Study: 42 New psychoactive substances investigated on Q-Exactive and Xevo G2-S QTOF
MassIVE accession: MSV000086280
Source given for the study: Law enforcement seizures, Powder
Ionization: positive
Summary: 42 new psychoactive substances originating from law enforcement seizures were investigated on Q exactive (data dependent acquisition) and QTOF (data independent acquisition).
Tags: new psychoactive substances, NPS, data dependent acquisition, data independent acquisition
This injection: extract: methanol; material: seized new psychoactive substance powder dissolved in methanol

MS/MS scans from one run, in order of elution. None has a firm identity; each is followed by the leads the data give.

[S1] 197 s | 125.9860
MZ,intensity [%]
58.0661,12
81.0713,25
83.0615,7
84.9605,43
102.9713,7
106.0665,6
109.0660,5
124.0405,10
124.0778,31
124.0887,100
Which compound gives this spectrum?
Formula: undetermined. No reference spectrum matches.

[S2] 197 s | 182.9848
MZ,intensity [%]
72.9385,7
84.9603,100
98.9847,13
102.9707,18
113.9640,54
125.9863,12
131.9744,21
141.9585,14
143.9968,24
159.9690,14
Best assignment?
Reads as inorganic or metal-containing ion.

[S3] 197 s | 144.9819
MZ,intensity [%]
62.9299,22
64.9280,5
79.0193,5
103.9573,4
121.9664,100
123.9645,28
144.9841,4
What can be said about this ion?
Reads as inorganic or metal-containing ion.

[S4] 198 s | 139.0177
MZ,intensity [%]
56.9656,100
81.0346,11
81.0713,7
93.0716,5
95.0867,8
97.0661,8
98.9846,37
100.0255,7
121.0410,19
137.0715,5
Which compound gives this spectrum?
Likely calcium adduct ion: CaC4H7N2O+. A better scan would help confirm this.

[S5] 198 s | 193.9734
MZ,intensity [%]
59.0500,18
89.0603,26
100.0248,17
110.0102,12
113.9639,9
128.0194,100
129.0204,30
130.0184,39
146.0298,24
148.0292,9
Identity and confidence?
Formula: undetermined. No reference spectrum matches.

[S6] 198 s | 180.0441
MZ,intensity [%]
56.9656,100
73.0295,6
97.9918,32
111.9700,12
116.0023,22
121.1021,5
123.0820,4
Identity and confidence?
Likely calcium adduct ion: CaC6H10N3O+.

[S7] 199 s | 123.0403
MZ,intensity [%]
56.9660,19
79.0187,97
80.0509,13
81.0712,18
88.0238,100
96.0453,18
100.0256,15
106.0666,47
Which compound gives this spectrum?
Formula: undetermined. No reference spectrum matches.

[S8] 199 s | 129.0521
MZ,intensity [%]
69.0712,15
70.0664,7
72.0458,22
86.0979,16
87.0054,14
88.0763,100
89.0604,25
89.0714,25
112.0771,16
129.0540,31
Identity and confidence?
Losses from the precursor: C3H6 to 87.0054. Low-mass fragments fit 89.0604 C4H9O2+. Formula: undetermined. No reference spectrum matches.

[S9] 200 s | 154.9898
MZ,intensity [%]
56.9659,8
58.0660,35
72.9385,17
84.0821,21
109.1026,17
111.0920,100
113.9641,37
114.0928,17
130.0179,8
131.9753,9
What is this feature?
Formula: undetermined. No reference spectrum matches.

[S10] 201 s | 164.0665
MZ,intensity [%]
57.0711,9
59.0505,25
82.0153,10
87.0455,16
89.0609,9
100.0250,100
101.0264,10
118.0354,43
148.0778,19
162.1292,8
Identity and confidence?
Likely magnesium adduct ion: MgC6H10N3O+. A better scan would help confirm this.

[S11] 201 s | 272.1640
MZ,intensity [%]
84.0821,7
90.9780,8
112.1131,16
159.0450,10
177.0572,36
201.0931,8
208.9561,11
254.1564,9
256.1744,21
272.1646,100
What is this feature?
Low-mass fragments fit 112.1131 C7H14N+, 84.0821 C5H10N+. Formula: undetermined. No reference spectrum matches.

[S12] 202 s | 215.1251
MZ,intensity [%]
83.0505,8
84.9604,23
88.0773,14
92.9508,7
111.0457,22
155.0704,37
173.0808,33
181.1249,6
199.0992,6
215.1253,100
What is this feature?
Formula: undetermined. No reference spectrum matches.

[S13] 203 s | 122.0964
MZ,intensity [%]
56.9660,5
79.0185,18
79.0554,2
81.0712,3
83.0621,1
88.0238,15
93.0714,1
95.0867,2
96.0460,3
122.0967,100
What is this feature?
Composition C8H12N+; not identified further. A better scan would help confirm this.

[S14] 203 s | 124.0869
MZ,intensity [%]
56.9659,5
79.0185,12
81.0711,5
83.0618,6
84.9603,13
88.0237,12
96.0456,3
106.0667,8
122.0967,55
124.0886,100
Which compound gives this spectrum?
Best ion formula, uncertain: C6H10N3+.

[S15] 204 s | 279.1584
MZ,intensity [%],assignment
57.0713,15,C4H9+
84.9611,12,
149.0233,100,C8H5O3+
150.0286,11,
216.9533,5,
234.9642,15,
239.0930,13,
Annotation?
Ion C16H23O4+, likely [M+H]+ of C16H22O4; structure open. Class: Benzene and substituted derivatives.
Chance of each structure for C16H22O4 [M+H]+: 16% Dibutyl phthalate, CCCCOC(=O)c1ccccc1C(=O)OCCCC; 8% Diisobutyl phthalate, CC(C)COC(=O)c1ccccc1C(=O)OCC(C)C; 3% Octyl hydrogen phthalate, CCCCCCCCOC(=O)c1ccccc1C(=O)O; 73% none of these

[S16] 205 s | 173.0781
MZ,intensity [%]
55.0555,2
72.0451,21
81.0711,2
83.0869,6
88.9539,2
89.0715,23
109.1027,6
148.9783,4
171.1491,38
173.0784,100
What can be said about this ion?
Best ion formula, uncertain: C6H14NaO4+. The call may need more than this one scan.

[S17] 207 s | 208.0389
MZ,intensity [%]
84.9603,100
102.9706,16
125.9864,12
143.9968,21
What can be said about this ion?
Likely calcium adduct ion: CaC7H10N3O2+.

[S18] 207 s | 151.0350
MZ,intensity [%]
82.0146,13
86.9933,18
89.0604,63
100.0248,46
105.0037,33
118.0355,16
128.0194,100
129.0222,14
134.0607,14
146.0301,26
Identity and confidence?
Likely magnesium adduct ion: MgC5H7N2O2+.

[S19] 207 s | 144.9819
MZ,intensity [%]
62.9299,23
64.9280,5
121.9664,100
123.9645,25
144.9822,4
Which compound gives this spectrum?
Reads as inorganic or metal-containing ion.

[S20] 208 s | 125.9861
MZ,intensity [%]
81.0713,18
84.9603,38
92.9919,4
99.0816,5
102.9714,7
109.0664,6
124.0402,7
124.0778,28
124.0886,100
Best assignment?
Formula: undetermined. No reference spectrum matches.

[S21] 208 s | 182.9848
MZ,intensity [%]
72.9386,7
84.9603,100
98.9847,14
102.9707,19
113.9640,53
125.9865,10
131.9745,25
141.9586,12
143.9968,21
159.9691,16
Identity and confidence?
Reads as inorganic or metal-containing ion.

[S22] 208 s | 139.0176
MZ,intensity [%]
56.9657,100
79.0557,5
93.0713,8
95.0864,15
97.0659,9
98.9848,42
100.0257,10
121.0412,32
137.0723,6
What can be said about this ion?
Likely calcium adduct ion: CaC4H7N2O+. A better scan would help confirm this.

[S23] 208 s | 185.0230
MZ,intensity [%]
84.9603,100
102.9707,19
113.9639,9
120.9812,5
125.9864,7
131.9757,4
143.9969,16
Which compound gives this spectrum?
Likely calcium adduct ion: CaC6H8N3Na+.

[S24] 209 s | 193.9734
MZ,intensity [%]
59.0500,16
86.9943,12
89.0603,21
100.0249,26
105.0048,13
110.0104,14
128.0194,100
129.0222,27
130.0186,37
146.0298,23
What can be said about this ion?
Formula: undetermined. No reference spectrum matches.

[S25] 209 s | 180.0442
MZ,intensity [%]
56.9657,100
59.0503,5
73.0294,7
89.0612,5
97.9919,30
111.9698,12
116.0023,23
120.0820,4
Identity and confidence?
Likely calcium adduct ion: CaC6H10N3O+.

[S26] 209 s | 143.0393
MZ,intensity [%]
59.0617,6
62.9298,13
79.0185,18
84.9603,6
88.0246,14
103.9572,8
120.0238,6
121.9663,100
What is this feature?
Formula: undetermined. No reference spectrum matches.

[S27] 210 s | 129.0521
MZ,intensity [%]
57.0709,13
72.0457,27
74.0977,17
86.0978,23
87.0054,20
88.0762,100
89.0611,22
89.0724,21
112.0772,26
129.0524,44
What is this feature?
Losses from the precursor: C3H6 to 87.0054. Low-mass fragments fit 89.0611 C4H9O2+, 57.0709 C4H9+. Formula: undetermined. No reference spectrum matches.

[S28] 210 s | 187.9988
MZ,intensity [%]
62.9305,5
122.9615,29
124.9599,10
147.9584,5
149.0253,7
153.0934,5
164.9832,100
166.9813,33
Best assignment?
Reads as inorganic or metal-containing ion.

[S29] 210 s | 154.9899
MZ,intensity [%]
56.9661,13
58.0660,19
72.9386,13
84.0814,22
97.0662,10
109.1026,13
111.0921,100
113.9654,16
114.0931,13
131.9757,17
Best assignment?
Formula: undetermined. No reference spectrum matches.

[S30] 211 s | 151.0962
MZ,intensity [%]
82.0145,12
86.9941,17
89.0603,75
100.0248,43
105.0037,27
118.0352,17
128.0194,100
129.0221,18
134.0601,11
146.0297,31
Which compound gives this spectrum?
Composition C6H15O4+; not identified further. A better scan would help confirm this. Much of the strong signal is not assigned to this ion.

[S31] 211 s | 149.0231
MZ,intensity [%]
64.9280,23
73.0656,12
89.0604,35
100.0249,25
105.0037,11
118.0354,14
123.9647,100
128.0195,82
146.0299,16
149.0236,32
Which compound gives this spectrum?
Formula: undetermined. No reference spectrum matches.

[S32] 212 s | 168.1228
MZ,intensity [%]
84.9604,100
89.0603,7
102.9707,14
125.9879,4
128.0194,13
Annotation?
Composition C6H18NO4+; not identified further. Much of the strong signal is not assigned to this ion.

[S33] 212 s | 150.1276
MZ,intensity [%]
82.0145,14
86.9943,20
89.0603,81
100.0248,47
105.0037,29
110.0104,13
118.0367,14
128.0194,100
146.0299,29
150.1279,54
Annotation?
Formula: undetermined. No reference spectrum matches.

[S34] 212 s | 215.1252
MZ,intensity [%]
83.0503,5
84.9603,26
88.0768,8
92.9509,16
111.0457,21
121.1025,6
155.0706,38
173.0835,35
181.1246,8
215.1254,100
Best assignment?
Formula: undetermined. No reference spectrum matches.
